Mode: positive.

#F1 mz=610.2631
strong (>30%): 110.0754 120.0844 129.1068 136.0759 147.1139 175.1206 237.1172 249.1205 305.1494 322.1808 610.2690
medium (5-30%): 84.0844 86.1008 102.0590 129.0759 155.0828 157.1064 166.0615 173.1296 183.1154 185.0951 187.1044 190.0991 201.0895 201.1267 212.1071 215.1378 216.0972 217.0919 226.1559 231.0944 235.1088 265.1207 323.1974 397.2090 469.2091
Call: Low-mass fragments fit 173.1296 C8H17N2O2+, 155.0828 C7H11N2O2+, 147.1139 C6H15N2O2+, 136.0759 C8H10NO+. Retention time: 3.5 min.

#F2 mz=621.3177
strong (>30%): 621.3239 [C27H46N6NaO9+ (precursor)]
medium (5-30%): 86.1021 129.1093 185.1278 199.1815 [C11H23N2O+] 201.1229 227.1795 619.3143
weak (<5%): 120.0856 130.0879 147.1196 159.0899 [C8H12N2Na+] 171.1116 [C6H16N2NaO2+] 186.1183 187.0753 187.1445 [C9H19N2O2+] 189.1239 [C8H17N2O3+] 199.0796 227.1094 229.1163 229.1521 243.1367 261.1630 286.1464 308.2023 [C21H26NO+] 341.2287 384.2046 [C19H30NO7+] 392.2031 393.2248 504.2496 506.2972 [C23H41N5NaO6+] 540.0062 547.3177 550.2907 [C26H40N5O8+ loss of CH6NNaO] 560.3078 [C26H43N5NaO7+ loss of CH3NO2] 585.2984
Call: Ion C27H46N6NaO9+, likely [M+Na]+ of C27H46N6O9; structure open. Another ion of the same compound would help confirm this. Retention time: 3.5 min.

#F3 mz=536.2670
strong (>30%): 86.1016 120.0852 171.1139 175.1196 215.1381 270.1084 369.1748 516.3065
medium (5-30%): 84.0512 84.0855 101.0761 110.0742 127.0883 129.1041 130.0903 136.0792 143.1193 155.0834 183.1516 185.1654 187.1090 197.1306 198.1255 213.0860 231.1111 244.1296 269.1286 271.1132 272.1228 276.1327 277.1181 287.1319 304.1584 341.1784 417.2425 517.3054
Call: Ion formula C25H38N5O8+; adduct and structure open. This scan alone may not settle the call. Retention time: 3.7 min.

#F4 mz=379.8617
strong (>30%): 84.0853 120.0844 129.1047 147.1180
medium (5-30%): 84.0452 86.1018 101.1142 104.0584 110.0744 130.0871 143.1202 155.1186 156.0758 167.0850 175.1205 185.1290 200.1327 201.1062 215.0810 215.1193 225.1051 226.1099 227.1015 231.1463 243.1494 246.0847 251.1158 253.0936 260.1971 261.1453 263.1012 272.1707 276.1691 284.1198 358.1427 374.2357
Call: Low-mass fragments fit 155.1186 C8H15N2O+, 147.1180 C11H15+, 130.0871 C6H12NO2+, 84.0452 C4H6NO+. Retention time: 3.7 min.

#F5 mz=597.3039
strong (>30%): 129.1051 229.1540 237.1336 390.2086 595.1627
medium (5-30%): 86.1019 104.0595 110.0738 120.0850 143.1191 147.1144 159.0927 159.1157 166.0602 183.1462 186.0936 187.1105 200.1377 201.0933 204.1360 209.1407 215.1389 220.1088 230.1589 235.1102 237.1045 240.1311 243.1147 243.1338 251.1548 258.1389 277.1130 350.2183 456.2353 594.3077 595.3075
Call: Low-mass fragments fit 159.0927 C10H11N2+, 143.1191 C7H15N2O+. Retention time: 4.0 min.

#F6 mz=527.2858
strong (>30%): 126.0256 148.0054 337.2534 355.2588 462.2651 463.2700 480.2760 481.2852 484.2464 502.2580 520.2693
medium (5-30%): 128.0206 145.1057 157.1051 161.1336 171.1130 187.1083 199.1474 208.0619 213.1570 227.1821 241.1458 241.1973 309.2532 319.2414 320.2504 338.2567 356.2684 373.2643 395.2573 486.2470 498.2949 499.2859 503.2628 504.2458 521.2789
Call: Low-mass fragments fit 161.1336 C12H17+. Retention time: 4.2 min.

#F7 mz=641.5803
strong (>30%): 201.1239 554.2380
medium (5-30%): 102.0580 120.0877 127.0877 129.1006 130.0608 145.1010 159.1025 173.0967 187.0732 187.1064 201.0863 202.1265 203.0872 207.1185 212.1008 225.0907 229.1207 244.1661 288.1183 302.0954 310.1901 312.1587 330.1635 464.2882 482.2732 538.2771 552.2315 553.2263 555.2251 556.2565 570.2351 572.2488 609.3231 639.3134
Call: Low-mass fragments fit 159.1025 C8H15O3+, 127.0877 C6H11N2O+. Retention time: 4.5 min.

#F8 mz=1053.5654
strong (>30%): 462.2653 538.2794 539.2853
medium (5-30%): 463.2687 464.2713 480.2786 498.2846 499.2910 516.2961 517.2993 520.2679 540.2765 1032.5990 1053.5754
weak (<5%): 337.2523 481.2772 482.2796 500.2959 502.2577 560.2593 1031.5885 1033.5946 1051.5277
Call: Ion formula C52H90N2NaO14S2+; adduct and structure open. Much of the strong signal is not assigned to this ion. Retention time: 4.7 min.

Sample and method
Organism or sample type: Mus musculus
Instrument: maXis 4G
Study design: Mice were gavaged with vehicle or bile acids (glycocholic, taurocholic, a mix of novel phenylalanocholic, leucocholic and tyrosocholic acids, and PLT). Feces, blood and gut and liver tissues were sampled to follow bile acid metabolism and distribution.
Sample: treatment: PLT bile acid gavage; material: ileum; extract: methanol-water (7:3)
Study: Bile acids gavage experiment
Tags: bile acids, mice
